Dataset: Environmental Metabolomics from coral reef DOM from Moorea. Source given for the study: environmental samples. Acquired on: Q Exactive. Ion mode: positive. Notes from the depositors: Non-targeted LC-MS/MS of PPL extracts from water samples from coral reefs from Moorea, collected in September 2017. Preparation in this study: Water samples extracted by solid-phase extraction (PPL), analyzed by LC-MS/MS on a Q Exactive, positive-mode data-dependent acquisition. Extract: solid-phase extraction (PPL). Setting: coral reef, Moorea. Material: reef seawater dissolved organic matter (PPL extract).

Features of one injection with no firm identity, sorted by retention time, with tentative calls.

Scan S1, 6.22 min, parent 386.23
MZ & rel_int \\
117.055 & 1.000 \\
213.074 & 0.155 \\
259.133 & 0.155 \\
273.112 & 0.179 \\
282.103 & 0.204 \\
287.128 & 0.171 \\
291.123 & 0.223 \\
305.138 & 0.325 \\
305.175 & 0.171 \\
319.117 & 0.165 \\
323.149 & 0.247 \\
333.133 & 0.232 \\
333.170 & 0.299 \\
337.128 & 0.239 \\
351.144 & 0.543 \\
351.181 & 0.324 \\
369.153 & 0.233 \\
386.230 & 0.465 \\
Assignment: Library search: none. No formula scored well. Low-mass fragments fit 117.055 C5H9O3+.

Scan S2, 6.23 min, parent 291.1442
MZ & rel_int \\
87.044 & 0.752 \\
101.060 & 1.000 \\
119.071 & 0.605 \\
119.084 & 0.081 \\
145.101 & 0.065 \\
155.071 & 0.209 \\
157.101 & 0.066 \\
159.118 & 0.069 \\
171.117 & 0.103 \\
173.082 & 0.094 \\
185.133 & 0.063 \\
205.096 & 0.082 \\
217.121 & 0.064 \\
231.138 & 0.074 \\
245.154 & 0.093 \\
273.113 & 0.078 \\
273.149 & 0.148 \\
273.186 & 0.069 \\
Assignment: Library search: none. No formula scored well. Low-mass fragments fit 173.082 C8H13O4+, 159.118 C12H15+, 155.071 C8H11O3+, 119.071 C5H11O3+, 101.060 C5H9O2+, 87.044 C4H7O2+.

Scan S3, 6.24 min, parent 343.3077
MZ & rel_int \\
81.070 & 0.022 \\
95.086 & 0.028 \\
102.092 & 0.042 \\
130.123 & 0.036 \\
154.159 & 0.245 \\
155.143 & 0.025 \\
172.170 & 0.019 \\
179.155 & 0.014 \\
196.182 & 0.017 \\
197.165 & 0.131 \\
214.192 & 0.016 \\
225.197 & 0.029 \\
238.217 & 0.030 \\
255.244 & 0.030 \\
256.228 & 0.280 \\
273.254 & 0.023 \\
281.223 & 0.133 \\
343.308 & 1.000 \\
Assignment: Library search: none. No formula scored well. Low-mass fragments fit 172.170 C10H22NO+, 154.159 C10H20N+, 130.123 C7H16NO+, 102.092 C5H12NO+, 95.086 C7H11+, 81.070 C6H9+.

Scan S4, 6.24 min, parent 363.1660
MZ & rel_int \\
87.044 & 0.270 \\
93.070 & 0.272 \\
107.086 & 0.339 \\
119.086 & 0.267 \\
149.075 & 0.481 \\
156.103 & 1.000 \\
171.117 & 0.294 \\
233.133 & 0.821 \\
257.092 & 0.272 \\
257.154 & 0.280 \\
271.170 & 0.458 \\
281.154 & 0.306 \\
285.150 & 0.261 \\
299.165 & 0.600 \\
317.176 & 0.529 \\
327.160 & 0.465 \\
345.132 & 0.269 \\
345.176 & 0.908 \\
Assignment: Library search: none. No formula scored well. Low-mass fragments fit 171.117 C13H15+, 156.103 C8H14NO2+, 119.086 C9H11+, 107.086 C8H11+, 93.070 C7H9+, 87.044 C4H7O2+.

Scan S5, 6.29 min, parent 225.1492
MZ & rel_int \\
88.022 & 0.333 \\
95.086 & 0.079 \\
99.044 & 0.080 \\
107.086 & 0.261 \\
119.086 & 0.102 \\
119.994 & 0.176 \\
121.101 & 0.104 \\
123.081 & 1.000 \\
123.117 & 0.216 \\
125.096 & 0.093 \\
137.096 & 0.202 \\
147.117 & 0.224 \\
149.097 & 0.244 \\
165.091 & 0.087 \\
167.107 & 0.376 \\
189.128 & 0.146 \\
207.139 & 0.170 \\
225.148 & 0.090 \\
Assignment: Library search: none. No formula scored well. Low-mass fragments fit 149.097 C10H13O+, 147.117 C11H15+, 137.096 C9H13O+, 125.096 C8H13O+, 123.117 C9H15+, 123.081 C8H11O+, 121.101 C9H13+, 119.086 C9H11+, 107.086 C8H11+, 99.044 C5H7O2+, 95.086 C7H11+.

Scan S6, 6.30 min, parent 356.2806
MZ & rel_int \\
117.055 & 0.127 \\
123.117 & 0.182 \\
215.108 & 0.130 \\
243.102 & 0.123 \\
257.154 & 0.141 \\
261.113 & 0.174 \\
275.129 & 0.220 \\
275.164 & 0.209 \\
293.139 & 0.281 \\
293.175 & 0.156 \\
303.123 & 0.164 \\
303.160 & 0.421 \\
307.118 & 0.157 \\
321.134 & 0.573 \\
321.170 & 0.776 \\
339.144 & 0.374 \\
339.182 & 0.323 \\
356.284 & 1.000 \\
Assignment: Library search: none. No formula scored well. Low-mass fragments fit 123.117 C9H15+, 117.055 C5H9O3+.

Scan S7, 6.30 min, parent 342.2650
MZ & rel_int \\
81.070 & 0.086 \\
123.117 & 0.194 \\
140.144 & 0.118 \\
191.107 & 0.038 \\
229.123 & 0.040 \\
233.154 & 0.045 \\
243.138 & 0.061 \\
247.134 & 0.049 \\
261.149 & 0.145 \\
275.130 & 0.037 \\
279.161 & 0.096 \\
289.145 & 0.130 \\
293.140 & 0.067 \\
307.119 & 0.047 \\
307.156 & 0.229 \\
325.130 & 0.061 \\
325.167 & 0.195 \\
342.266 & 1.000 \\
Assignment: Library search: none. No formula scored well. Low-mass fragments fit 140.144 C9H18N+, 123.117 C9H15+, 81.070 C6H9+.

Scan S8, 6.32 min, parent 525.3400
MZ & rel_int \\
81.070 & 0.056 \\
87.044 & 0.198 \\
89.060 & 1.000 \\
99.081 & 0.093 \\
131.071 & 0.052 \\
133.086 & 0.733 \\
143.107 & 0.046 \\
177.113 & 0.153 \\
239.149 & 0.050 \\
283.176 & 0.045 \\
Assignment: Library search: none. No formula scored well. Low-mass fragments fit 133.086 C6H13O3+, 131.071 C6H11O3+, 99.081 C6H11O+, 89.060 C4H9O2+, 87.044 C4H7O2+, 81.070 C6H9+.

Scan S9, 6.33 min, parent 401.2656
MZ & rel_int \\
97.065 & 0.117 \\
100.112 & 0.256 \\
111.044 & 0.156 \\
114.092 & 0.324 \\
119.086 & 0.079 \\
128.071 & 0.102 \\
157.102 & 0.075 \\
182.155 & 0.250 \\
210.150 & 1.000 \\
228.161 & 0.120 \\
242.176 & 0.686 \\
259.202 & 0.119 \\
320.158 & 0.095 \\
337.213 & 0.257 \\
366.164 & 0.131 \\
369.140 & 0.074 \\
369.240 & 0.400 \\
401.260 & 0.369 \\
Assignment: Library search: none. No formula scored well. Low-mass fragments fit 157.102 C12H13+, 128.071 C6H10NO2+, 119.086 C9H11+, 114.092 C6H12NO+, 111.044 C6H7O2+, 100.112 C6H14N+, 97.065 C6H9O+.

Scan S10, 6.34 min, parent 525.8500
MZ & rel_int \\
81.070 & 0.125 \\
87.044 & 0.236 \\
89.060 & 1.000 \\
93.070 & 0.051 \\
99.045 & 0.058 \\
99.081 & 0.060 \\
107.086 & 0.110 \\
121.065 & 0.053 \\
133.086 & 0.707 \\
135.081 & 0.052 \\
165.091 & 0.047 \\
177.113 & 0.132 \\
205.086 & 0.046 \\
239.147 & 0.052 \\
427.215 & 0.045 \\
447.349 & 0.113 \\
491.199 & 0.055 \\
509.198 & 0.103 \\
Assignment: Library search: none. No formula scored well. Low-mass fragments fit 135.081 C9H11O+, 133.086 C6H13O3+, 121.065 C8H9O+, 107.086 C8H11+, 99.081 C6H11O+, 99.045 C5H7O2+, 93.070 C7H9+, 89.060 C4H9O2+, 87.044 C4H7O2+, 81.070 C6H9+.

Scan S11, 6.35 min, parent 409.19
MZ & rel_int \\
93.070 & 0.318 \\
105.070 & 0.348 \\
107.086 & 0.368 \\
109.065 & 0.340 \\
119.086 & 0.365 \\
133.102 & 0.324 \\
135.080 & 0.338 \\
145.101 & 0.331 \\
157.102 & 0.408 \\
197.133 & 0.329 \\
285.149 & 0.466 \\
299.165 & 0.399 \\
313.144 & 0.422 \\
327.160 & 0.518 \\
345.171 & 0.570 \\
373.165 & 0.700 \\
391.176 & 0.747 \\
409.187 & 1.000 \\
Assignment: Likely calcium adduct ion: CaC17H36NO5Cl+. Estimated probability 0.52.

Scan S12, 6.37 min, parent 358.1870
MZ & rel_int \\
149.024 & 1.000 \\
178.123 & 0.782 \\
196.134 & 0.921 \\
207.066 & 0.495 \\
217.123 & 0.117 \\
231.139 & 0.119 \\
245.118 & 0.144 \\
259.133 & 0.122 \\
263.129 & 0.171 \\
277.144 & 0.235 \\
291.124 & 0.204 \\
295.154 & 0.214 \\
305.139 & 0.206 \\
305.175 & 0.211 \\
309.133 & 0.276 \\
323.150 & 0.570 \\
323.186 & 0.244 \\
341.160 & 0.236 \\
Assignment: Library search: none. No formula scored well.

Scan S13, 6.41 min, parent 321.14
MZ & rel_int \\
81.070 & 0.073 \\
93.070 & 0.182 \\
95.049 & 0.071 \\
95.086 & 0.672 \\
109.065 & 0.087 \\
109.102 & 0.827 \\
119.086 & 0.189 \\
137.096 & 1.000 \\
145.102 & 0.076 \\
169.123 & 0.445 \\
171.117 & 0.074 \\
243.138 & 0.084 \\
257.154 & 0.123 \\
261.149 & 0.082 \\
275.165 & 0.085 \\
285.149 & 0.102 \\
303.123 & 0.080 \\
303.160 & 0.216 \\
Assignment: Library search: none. No formula scored well. Low-mass fragments fit 119.086 C9H11+, 109.102 C8H13+, 109.065 C7H9O+, 95.086 C7H11+, 95.049 C6H7O+, 93.070 C7H9+, 81.070 C6H9+.

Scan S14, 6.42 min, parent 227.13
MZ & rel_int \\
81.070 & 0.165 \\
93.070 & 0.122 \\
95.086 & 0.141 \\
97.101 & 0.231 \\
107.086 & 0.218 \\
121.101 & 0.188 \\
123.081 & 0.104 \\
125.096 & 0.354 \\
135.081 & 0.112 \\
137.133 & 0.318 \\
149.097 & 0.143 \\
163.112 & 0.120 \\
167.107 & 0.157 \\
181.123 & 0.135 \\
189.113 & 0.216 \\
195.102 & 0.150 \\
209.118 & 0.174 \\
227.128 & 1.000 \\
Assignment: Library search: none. No formula scored well. Low-mass fragments fit 163.112 C11H15O+, 149.097 C10H13O+, 137.133 C10H17+, 135.081 C9H11O+, 125.096 C8H13O+, 121.101 C9H13+, 107.086 C8H11+, 97.101 C7H13+, 95.086 C7H11+, 93.070 C7H9+, 81.070 C6H9+.

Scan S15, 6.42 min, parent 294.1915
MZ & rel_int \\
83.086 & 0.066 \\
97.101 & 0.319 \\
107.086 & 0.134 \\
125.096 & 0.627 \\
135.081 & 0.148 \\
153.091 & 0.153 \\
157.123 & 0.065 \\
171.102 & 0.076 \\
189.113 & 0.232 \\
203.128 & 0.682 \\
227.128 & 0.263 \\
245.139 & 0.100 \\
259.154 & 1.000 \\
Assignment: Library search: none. No formula scored well. Low-mass fragments fit 157.123 C9H17O2+, 97.101 C7H13+, 83.086 C6H11+.

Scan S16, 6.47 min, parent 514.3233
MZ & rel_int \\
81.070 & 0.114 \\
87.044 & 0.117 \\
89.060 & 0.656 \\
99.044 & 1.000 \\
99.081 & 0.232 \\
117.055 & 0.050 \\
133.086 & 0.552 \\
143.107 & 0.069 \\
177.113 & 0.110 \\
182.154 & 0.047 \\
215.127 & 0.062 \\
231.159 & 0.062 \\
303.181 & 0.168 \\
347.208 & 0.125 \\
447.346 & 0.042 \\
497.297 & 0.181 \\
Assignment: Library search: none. No formula scored well. Low-mass fragments fit 143.107 C8H15O2+, 133.086 C6H13O3+, 117.055 C5H9O3+, 99.081 C6H11O+, 99.044 C5H7O2+, 89.060 C4H9O2+, 87.044 C4H7O2+, 81.070 C6H9+.

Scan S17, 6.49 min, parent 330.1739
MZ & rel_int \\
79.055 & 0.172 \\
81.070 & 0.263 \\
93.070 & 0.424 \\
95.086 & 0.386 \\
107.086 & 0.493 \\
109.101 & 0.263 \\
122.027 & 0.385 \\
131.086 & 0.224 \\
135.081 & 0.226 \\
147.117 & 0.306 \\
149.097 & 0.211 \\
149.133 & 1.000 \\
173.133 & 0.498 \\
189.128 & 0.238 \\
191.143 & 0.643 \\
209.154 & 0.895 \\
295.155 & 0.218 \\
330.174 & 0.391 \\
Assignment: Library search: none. No formula scored well. Low-mass fragments fit 173.133 C13H17+, 149.133 C11H17+, 149.097 C10H13O+, 147.117 C11H15+, 135.081 C9H11O+, 131.086 C10H11+, 109.101 C8H13+, 107.086 C8H11+, 95.086 C7H11+, 93.070 C7H9+, 81.070 C6H9+, 79.055 C6H7+.

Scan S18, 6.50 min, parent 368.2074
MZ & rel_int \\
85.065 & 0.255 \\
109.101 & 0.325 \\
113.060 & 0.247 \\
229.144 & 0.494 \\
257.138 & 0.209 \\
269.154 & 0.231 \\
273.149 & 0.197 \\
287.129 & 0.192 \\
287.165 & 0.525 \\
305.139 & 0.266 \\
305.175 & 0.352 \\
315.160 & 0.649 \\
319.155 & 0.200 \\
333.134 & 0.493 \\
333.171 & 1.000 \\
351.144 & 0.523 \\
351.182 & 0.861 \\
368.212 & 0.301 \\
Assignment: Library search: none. No formula scored well. Low-mass fragments fit 113.060 C6H9O2+, 109.101 C8H13+, 85.065 C5H9O+.

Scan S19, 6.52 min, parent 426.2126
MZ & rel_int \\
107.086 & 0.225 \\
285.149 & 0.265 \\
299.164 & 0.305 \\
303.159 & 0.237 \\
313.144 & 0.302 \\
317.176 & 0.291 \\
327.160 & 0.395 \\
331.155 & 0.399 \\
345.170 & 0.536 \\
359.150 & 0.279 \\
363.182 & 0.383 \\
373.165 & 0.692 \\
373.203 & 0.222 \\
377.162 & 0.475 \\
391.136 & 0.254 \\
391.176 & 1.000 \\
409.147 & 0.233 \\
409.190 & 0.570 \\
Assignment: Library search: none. No formula scored well. Low-mass fragments fit 107.086 C8H11+.

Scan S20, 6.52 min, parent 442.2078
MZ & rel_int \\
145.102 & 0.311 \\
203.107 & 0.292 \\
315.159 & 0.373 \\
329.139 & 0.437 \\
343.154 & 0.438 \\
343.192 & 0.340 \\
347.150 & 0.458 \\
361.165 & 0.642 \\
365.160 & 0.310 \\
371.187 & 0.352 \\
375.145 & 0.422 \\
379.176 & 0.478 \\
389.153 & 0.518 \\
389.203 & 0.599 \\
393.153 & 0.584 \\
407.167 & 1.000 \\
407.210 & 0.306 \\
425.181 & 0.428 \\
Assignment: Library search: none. No formula scored well. Low-mass fragments fit 145.102 C11H13+.

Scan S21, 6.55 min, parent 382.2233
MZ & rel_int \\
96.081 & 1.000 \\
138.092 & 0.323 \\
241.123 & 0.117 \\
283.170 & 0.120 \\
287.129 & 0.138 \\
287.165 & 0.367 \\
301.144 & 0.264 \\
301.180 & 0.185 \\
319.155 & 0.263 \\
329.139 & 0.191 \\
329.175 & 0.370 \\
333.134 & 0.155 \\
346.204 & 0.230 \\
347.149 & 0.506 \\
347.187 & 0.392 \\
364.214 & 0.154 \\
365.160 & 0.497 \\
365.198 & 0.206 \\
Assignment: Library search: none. No formula scored well. Low-mass fragments fit 138.092 C8H12NO+, 96.081 C6H10N+.

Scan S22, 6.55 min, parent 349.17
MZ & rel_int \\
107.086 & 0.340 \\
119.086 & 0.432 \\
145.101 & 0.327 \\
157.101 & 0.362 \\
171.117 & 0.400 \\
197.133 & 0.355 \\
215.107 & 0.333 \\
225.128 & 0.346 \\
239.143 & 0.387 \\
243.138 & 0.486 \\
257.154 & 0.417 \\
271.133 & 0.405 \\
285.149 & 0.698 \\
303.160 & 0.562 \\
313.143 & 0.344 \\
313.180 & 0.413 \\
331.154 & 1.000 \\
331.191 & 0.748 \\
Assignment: Likely calcium adduct ion: CaC15H32NO3Cl+. Estimated probability 0.51.

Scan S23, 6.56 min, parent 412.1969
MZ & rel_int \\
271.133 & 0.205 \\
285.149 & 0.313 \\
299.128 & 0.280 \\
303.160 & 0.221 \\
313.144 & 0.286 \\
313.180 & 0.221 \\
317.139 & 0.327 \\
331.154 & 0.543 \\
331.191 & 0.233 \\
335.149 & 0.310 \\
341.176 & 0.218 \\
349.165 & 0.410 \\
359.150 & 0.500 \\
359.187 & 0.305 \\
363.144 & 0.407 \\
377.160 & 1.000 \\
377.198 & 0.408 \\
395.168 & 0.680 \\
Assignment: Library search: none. No formula scored well.

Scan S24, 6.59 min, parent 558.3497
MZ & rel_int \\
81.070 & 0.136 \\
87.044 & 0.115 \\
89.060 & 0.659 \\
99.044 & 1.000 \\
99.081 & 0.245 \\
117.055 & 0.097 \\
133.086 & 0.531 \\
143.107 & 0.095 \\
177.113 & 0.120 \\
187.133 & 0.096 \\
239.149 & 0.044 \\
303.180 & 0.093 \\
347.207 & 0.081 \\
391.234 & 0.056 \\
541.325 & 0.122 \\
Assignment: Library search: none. No formula scored well. Low-mass fragments fit 143.107 C8H15O2+, 133.086 C6H13O3+, 117.055 C5H9O3+, 99.081 C6H11O+, 99.044 C5H7O2+, 89.060 C4H9O2+, 87.044 C4H7O2+, 81.070 C6H9+.

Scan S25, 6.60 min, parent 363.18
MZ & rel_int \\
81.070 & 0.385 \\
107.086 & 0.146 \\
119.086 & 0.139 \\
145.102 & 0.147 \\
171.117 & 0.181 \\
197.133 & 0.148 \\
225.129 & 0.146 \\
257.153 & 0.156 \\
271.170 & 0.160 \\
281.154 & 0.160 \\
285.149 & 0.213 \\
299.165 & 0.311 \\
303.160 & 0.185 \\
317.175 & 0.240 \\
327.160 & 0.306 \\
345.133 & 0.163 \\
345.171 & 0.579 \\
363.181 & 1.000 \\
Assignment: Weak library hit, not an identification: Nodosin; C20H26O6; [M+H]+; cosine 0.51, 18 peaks. No formula scored well. Low-mass fragments fit 171.117 C13H15+, 145.102 C11H13+, 119.086 C9H11+, 107.086 C8H11+, 81.070 C6H9+.
